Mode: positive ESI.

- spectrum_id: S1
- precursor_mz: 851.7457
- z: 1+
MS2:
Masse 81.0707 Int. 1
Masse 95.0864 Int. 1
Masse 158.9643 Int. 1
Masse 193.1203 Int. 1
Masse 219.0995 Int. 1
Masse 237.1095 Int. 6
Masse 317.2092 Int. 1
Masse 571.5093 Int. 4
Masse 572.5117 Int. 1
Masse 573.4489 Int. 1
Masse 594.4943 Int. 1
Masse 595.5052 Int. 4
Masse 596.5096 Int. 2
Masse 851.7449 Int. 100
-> By mass alone: 95.0864 C7H11+, 81.0707 C6H9+. No confident formula. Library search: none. RT = 15.4 min

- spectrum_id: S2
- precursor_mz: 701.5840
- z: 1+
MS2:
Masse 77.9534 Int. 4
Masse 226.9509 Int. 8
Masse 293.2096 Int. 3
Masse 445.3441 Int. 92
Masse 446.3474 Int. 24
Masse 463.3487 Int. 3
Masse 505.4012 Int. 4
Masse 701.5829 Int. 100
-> Formula candidates: C43H77N2O5+ (score 0.08, explains 37%). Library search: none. RT = 15.0 min

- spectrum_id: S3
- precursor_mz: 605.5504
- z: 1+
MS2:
Masse 57.0709 Int. 36 C4H9+
Masse 67.0552 Int. 27 C5H7+
Masse 69.0708 Int. 62 C5H9+
Masse 81.0706 Int. 90 C6H9+
Masse 83.0863 Int. 68 C6H11+
Masse 95.0861 Int. 100 C7H11+
Masse 97.1017 Int. 64 C7H13+
Masse 107.0860 Int. 30 C8H11+
Masse 109.1016 Int. 63 C8H13+
Masse 111.1172 Int. 27 C8H15+
Masse 119.0858 Int. 25 C9H11+
Masse 121.1013 Int. 50 C9H13+
Masse 123.1169 Int. 36 C9H15+
Masse 133.1011 Int. 40 C10H13+
Masse 135.1168 Int. 42 C10H15+
Masse 147.1166 Int. 29
Masse 149.1324 Int. 31 C11H17+
Masse 161.1322 Int. 30
Masse 163.1479 Int. 27
Masse 175.1480 Int. 28
Masse 259.2418 Int. 54
Masse 277.2523 Int. 29
-> Tentative composition C39H73O4+. RT = 15.0 min

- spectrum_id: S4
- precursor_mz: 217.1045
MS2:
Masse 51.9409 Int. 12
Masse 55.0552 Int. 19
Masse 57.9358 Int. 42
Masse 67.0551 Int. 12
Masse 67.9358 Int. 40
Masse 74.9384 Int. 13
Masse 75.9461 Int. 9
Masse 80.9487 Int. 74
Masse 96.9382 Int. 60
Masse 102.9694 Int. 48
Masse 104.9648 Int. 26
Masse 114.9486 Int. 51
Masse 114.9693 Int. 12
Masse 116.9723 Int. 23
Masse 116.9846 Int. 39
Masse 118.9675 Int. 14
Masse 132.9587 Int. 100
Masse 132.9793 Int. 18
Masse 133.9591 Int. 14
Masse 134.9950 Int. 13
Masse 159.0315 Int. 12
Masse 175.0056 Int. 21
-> By mass alone: 67.0551 C5H7+. No confident formula. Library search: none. RT = 15.7 min

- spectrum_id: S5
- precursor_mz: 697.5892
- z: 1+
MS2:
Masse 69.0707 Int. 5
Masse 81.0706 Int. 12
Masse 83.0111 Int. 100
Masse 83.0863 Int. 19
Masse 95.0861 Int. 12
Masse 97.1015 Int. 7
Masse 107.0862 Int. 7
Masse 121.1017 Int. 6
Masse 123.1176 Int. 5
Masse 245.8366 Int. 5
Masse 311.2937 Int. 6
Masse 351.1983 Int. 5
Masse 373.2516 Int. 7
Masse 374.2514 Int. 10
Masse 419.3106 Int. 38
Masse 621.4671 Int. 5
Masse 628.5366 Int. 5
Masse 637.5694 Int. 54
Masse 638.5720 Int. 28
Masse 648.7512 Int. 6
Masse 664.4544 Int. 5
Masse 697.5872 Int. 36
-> By mass alone: 121.1017 C9H13+, 107.0862 C8H11+, 97.1015 C7H13+, 95.0861 C7H11+, 83.0863 C6H11+, 81.0706 C6H9+, 69.0707 C5H9+. No confident formula. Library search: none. RT = 15.4 min

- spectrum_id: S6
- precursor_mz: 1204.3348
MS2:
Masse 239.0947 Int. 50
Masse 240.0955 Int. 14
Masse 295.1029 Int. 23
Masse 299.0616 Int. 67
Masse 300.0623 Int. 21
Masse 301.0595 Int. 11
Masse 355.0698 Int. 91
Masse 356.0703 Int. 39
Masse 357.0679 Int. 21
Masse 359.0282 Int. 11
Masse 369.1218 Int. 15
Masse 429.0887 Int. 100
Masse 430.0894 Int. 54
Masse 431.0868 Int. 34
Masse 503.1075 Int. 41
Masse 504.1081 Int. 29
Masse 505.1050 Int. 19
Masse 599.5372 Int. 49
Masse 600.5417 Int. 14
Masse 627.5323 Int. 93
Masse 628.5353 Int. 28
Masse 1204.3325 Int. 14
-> Reads as siloxane background ion. RT = 15.0 min

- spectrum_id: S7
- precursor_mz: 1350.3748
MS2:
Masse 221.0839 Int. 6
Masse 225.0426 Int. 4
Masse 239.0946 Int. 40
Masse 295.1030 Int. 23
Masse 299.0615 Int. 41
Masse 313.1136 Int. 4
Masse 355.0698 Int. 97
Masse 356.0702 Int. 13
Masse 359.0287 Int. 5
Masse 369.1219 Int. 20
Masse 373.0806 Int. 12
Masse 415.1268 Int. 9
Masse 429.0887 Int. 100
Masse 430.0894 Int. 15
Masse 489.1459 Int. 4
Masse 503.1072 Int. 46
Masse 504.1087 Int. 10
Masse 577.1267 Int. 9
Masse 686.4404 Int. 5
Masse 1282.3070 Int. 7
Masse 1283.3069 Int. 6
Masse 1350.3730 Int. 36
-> Reads as siloxane background ion. RT = 15.6 min

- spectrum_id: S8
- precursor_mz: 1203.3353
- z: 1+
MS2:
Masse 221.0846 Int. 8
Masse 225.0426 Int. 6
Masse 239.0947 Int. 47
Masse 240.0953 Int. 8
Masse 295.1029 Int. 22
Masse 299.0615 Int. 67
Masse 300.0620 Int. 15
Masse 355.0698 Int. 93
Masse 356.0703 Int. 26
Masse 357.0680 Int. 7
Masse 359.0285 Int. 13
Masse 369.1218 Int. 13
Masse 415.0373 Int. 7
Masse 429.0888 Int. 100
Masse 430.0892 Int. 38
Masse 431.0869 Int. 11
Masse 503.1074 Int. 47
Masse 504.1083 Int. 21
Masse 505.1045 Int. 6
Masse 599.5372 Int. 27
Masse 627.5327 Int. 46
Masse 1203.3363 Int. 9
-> Reads as siloxane background ion. RT = 15.0 min

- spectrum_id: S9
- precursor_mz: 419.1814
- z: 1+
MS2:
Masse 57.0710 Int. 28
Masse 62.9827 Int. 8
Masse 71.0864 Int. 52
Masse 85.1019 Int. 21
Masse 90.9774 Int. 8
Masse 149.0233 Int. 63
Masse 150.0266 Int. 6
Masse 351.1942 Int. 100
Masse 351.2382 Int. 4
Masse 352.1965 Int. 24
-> By mass alone: 85.1019 C6H13+, 71.0864 C5H11+. No confident formula. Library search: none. RT = 15.1 min

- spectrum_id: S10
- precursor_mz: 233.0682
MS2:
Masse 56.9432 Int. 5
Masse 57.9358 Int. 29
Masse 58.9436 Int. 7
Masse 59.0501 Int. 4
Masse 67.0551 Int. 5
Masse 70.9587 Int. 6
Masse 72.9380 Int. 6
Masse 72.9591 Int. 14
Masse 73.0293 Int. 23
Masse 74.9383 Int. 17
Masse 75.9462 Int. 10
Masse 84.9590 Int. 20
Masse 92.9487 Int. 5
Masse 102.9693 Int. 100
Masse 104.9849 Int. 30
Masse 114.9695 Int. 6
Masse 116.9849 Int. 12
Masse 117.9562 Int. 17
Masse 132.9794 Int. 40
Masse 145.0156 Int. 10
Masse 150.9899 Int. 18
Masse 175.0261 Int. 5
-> By mass alone: 73.0293 C3H5O2+, 67.0551 C5H7+. No confident formula. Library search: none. RT = 15.5 min

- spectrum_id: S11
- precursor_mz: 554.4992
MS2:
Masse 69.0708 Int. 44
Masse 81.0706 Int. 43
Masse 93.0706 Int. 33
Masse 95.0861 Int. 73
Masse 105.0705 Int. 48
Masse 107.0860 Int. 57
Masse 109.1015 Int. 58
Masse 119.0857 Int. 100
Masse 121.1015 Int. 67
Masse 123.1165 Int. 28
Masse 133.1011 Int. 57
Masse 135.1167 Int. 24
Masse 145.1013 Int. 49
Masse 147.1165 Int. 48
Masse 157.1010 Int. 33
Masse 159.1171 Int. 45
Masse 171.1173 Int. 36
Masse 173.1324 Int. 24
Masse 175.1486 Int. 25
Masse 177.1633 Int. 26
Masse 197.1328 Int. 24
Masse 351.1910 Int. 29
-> By mass alone: 171.1173 C13H15+, 159.1171 C12H15+, 121.1015 C9H13+, 119.0857 C9H11+, 109.1015 C8H13+, 107.0860 C8H11+, 105.0705 C8H9+, 95.0861 C7H11+, 93.0706 C7H9+, 81.0706 C6H9+, 69.0708 C5H9+. No confident formula. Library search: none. RT = 15.1 min

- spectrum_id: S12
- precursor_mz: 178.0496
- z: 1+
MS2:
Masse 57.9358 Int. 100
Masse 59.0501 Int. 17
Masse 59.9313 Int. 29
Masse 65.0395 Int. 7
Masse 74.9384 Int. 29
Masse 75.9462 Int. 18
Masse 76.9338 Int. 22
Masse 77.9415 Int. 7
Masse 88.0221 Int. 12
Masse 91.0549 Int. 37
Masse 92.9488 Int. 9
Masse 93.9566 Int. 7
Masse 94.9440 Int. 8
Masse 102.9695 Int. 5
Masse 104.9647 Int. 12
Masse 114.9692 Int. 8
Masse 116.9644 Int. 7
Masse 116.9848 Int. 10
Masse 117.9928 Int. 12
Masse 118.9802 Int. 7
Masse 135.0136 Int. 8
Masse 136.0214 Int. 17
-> By mass alone: 91.0549 C7H7+, 65.0395 C5H5+. No confident formula. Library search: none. RT = 15.6 min

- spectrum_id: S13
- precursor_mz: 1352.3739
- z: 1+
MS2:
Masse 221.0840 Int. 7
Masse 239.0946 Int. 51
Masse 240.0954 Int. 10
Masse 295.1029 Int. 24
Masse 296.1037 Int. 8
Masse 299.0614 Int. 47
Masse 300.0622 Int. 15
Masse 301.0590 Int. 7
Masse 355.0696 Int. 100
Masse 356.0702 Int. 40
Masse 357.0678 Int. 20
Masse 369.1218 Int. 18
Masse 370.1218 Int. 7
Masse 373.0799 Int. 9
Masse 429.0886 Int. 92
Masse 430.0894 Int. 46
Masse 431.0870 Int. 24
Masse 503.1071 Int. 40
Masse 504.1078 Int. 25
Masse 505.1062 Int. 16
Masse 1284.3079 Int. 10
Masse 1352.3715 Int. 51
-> Reads as siloxane background ion. RT = 15.5 min

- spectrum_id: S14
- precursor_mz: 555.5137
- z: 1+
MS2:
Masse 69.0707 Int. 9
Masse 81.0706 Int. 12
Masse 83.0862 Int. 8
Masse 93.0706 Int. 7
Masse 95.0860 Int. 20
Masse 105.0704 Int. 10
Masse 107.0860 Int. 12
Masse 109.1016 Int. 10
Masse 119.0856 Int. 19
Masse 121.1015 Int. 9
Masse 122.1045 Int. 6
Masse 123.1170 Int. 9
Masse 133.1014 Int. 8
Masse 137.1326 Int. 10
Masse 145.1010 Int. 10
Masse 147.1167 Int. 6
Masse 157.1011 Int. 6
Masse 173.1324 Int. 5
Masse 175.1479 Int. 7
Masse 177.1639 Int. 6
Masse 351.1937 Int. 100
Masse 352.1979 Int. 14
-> By mass alone: 137.1326 C10H17+, 133.1014 C10H13+, 123.1170 C9H15+, 121.1015 C9H13+, 119.0856 C9H11+, 109.1016 C8H13+, 107.0860 C8H11+, 105.0704 C8H9+, 95.0860 C7H11+, 93.0706 C7H9+, 83.0862 C6H11+, 81.0706 C6H9+, 69.0707 C5H9+. No confident formula. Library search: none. RT = 15.3 min

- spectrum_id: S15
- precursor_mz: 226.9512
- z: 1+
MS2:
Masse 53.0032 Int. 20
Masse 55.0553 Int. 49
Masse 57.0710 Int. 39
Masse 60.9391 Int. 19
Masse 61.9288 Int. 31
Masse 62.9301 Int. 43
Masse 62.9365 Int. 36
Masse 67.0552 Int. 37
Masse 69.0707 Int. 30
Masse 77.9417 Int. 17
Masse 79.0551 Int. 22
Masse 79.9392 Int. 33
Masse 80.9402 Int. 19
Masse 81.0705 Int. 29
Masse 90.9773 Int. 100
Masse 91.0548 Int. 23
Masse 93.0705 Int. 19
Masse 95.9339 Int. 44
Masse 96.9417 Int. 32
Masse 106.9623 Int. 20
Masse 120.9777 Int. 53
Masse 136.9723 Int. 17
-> No confident formula. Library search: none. RT = 15.6 min

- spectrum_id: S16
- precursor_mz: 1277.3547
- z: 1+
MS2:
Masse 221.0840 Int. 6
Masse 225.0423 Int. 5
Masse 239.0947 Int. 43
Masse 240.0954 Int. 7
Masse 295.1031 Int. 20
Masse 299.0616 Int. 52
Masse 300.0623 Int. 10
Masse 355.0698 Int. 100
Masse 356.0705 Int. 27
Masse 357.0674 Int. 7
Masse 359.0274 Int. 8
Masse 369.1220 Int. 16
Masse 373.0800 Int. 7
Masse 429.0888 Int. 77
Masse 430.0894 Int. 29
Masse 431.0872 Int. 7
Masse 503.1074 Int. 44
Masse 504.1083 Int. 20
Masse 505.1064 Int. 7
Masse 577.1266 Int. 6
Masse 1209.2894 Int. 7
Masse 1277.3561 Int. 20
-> Reads as siloxane background ion. RT = 15.3 min

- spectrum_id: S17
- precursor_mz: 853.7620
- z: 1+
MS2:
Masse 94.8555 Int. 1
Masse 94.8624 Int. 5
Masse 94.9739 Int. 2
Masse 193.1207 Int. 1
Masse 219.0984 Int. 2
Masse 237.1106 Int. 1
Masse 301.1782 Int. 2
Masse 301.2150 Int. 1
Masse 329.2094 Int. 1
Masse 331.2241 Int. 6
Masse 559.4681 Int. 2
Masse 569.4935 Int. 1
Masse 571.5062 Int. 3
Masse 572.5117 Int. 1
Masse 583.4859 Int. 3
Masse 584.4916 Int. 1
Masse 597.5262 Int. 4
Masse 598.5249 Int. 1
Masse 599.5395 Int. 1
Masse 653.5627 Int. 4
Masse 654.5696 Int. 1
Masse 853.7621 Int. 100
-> No confident formula. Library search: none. RT = 15.7 min

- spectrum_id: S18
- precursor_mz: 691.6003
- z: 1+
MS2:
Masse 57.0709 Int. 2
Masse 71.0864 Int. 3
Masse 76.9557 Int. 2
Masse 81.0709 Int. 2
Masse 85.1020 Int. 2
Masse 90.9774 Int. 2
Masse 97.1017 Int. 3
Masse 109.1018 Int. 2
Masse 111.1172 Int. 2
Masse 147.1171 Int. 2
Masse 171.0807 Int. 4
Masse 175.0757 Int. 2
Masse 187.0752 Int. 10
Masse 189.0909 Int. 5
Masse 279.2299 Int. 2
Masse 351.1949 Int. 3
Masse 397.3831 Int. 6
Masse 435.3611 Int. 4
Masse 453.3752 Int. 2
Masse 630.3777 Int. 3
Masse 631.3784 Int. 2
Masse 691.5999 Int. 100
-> By mass alone: 147.1171 C11H15+, 111.1172 C8H15+, 109.1018 C8H13+, 97.1017 C7H13+, 85.1020 C6H13+, 71.0864 C5H11+. No confident formula. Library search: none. RT = 15.5 min

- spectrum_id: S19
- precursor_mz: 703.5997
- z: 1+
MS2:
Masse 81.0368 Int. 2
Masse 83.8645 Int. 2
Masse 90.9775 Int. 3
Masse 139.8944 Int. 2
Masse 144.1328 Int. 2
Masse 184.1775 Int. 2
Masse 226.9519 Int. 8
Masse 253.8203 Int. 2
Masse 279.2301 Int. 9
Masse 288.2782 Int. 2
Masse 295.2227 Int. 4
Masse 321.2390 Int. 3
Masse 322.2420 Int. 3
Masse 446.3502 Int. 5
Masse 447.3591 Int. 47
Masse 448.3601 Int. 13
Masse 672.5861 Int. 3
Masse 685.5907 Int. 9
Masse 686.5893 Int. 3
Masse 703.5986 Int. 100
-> Formula candidates: C43H79N2O5+ (score 0.14, explains 46%). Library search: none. RT = 15.2 min

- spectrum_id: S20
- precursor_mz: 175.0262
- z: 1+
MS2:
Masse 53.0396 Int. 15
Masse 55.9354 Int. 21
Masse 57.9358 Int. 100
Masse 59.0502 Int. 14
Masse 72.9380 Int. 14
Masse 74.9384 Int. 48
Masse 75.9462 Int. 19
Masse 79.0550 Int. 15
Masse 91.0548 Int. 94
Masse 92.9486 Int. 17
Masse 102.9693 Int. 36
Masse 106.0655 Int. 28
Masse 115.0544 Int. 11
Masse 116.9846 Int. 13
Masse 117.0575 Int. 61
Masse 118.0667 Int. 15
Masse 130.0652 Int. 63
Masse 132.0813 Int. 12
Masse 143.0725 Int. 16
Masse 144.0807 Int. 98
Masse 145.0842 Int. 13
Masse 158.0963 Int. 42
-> No confident formula. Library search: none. RT = 15.6 min

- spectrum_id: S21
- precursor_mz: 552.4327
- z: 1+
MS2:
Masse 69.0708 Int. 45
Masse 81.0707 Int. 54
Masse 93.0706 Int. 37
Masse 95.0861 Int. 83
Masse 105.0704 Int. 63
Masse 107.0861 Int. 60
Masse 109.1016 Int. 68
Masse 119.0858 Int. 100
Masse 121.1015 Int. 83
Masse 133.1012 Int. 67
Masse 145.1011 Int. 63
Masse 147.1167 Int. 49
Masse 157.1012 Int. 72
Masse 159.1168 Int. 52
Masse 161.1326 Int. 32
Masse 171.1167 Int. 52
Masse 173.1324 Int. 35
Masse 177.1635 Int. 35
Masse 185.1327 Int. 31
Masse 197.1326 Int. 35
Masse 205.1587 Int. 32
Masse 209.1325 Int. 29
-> By mass alone: 121.1015 C9H13+, 119.0858 C9H11+, 109.1016 C8H13+, 107.0861 C8H11+, 105.0704 C8H9+, 95.0861 C7H11+, 93.0706 C7H9+, 81.0707 C6H9+, 69.0708 C5H9+. No confident formula. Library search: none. RT = 15.2 min

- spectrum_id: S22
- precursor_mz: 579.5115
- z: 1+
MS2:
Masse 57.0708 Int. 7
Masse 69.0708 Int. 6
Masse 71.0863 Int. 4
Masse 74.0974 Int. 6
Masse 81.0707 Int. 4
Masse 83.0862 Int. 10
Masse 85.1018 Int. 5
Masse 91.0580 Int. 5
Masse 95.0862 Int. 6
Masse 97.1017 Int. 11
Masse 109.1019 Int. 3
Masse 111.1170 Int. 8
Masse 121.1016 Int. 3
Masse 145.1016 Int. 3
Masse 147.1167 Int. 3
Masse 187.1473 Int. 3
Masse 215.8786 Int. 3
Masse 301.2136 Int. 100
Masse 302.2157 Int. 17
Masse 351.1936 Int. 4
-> By mass alone: 111.1170 C8H15+, 97.1017 C7H13+, 95.0862 C7H11+, 83.0862 C6H11+, 74.0974 C4H12N+, 69.0708 C5H9+. No confident formula. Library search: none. RT = 15.2 min

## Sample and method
Organism or sample type: Desmonostoc muscorum
Instrument: Q Exactive Focus
Preparation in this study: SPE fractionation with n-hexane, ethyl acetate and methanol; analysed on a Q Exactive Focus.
Run details: material: cyanobacterial biomass extract; method: Q Exactive Focus; strain: LEGE 12446
Data set: Desmonostoc muscorum LEGE 12446
Repository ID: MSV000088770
